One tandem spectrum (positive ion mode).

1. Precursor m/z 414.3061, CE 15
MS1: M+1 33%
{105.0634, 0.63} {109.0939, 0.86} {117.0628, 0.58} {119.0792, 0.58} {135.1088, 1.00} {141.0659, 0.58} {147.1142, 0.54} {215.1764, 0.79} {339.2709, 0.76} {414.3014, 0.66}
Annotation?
Precursor loses C2H5NO2 to 339.2709. Retention 10.6 min.

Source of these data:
MS platform: Waters SYNAPT G2-S
